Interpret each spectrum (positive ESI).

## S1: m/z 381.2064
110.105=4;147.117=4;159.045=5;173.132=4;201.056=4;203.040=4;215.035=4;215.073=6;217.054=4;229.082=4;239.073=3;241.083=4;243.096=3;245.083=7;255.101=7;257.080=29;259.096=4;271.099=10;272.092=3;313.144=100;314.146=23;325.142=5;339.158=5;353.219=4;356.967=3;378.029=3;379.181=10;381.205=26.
Ion formula probably C24H29O4+. This scan alone may not settle the call. Estimated probability 0.82. Eluted at 10.6 min.
Peaks:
- 215.035: C12H7O4+
- 313.144: C19H21O4+ (loss of C5H8)
- 381.205: precursor
Candidates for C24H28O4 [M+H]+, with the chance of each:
- Ponfolin, C=CC(C)(C)Oc1c2c(c(C(C)(C)C=C)c3oc(=O)ccc13)OC(C)(C)C=C2: 15%
- C=CC(C)(CCC=C(C)C)c1c2c(c(O)c3ccc(=O)oc13)C=CC(C)(C)O2: 6%
- Kinocoumarin, C=CC(C)(C)C1=Cc2c(c(C(C)(C)C=C)c3oc(=O)ccc3c2O)OC1(C)C: 5%
- not listed: 74%

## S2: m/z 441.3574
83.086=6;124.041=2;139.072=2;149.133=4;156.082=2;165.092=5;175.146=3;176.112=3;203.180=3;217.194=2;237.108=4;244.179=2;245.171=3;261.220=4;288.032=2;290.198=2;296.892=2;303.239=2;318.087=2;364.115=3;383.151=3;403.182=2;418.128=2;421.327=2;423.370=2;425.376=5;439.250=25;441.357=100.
Small ions: 149.133 C11H17+, 83.086 C6H11+. Eluted at 10.5 min.

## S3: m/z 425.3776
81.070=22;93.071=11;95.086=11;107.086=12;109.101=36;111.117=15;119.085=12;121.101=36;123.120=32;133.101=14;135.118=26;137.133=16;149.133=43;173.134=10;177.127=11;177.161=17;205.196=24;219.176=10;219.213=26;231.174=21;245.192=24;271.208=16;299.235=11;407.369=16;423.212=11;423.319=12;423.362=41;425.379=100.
Ion formula C30H49O+; adduct and structure open. This scan alone may not settle the call. Estimated probability 0.98. Eluted at 10.6 min.
Peaks:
- 81.070: C6H9+
- 95.086: C7H11+
- 107.086: C8H11+
- 109.101: C8H13+
- 111.117: C8H15+
- 119.085: C9H11+
- 121.101: C9H13+
- 133.101: C10H13+
- 135.118: C10H15+
- 137.133: C10H17+
- 149.133: C11H17+
- 173.134: C13H17+
- 177.127: C12H17O+
- 205.196: C15H25+
- 231.174: C16H23O+
- 425.379: precursor
Candidates, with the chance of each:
- Betulin, C=C(C)C1CCC2(CO)CCC3(C)C(CCC4C5(C)CCC(O)C(C)(C)C5CCC43C)C12 as [M+H-H2O]+: 19%
- Lupenone, C=C(C)C1CCC2(C)CCC3(C)C(CCC4C5(C)CCC(=O)C(C)(C)C5CCC43C)C12 as [M+H]+: 8%
- Dipterocarpol, CC(C)=CCCC(C)(O)C1CCC2(C)C1CCC1C3(C)CCC(=O)C(C)(C)C3CCC12C as [M+H-H2O]+: 6%
- not listed: 67%

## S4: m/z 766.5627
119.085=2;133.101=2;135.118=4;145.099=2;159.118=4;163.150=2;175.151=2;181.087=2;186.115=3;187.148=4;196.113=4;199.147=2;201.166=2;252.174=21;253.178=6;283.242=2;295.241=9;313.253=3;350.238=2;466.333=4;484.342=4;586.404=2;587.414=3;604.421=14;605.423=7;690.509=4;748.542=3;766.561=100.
Ion formula probably C47H76NO7+. Estimated probability 0.66. Eluted at 10.6 min.
Peaks:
- 119.085: C9H11+
- 133.101: C10H13+
- 135.118: C10H15+
- 159.118: C12H15+
- 181.087: C10H13O3+
- 187.148: C14H19+
- 196.113: C14H14N+
- 199.147: C15H19+
- 252.174: C18H22N+
- 283.242: C21H31+
- 295.241: C22H31+
- 313.253: C22H33O+
- 466.333: C30H44NO3+
- 484.342: C30H46NO4+
- 604.421: C35H58NO7+
- 690.509: C44H68NO5+ (loss of C3H8O2)
- 766.561: precursor

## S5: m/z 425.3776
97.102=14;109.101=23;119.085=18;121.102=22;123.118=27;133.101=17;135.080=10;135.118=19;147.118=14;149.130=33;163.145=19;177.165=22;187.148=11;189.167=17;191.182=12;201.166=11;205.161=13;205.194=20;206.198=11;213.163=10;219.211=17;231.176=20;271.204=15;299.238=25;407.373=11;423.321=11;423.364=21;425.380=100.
Ion formula C30H49O+; adduct and structure open. This scan alone may not settle the call. Eluted at 10.6 min.

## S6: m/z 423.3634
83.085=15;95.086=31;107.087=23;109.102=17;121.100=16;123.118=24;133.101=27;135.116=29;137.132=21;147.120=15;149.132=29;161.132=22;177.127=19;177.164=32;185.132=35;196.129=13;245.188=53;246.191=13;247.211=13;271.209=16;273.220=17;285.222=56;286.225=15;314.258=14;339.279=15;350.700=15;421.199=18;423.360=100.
Small ions: 133.101 C10H13+, 109.102 C8H13+, 95.086 C7H11+. Eluted at 10.5 min.

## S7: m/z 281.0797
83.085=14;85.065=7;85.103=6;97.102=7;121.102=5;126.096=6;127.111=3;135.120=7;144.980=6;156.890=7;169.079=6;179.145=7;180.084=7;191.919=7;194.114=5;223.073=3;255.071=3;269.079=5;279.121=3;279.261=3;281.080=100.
Ion formula probably C15H14NaO4+. This scan alone may not settle the call. Eluted at 10.5 min.

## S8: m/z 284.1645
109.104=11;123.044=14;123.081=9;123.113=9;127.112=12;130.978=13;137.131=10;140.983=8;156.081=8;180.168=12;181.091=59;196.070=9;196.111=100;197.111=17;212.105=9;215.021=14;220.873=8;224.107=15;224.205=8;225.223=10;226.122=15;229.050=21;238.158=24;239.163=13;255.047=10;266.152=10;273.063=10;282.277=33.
Ion formula probably C18H22NO2+. Eluted at 10.6 min.

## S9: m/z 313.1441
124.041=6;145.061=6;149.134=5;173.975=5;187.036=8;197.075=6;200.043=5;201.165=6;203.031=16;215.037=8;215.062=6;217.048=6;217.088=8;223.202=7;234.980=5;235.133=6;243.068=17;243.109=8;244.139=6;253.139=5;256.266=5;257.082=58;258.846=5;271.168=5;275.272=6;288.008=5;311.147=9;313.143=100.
Ion formula probably C19H21O4+. Eluted at 10.6 min.

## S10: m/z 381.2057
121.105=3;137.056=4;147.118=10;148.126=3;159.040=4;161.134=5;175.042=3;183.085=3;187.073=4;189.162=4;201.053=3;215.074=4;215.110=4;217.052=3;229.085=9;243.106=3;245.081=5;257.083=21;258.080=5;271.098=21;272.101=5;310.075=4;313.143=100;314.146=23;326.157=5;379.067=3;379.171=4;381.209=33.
Ion formula probably C24H29O4+. This scan alone may not settle the call. Estimated probability 0.79. Eluted at 10.6 min.
Peaks:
- 147.118: C11H15+
- 229.085: C14H13O3+
- 245.081: C14H13O4+
- 313.143: C19H21O4+ (loss of C5H8)
- 381.209: precursor

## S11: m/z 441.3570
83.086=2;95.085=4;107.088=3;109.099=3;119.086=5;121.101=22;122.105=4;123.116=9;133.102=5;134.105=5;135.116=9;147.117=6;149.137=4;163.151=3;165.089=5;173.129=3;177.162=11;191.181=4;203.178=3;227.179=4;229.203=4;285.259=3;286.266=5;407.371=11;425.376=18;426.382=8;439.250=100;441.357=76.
Ion formula probably C24H50NaO5+. Another ion of the same compound would help confirm this. Eluted at 10.6 min.

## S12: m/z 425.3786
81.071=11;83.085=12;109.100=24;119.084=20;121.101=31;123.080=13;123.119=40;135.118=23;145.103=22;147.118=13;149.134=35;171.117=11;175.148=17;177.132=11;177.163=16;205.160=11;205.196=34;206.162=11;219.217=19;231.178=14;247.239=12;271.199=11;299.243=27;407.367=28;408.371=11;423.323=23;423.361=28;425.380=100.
Ion formula C30H49O+; adduct and structure open. Eluted at 10.6 min.

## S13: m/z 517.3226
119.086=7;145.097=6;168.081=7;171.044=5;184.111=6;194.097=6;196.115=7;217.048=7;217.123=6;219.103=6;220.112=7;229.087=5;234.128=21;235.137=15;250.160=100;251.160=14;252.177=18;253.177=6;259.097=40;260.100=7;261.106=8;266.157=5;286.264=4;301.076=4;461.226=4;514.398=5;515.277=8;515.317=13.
C36H41N2O+; most likely C36H40N2O as [M+H]+. No structure assigned. This scan alone may not settle the call. Estimated probability 0.72. Eluted at 10.5 min.
Peaks:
- 119.086: C9H11+
- 168.081: C12H10N+
- 194.097: C14H12N+
- 220.112: C16H14N+
- 234.128: C17H16N+
- 250.160: C18H20N+

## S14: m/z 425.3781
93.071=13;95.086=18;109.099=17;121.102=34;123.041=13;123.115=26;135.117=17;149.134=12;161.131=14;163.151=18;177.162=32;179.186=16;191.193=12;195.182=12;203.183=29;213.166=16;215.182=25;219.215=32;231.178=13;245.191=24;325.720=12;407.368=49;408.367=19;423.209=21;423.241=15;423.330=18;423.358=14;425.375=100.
Precursor loses H2O to 407.368. Small ions: 135.117 C10H15+, 121.102 C9H13+, 95.086 C7H11+. Eluted at 10.6 min.

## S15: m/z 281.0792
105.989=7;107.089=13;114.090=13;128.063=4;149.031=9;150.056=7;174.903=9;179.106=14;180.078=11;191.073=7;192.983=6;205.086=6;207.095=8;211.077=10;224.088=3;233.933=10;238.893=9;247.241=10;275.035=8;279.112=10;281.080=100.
Ion formula probably C15H14NaO4+. This scan alone may not settle the call. Eluted at 10.6 min.

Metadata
Sample origin: Citrus sinensis
MS platform: maXis 4G
Preparation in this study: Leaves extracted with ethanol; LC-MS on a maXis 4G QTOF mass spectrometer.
Extract: ethanol
Method: maXis 4G LC-MS
Material: leaf
Title: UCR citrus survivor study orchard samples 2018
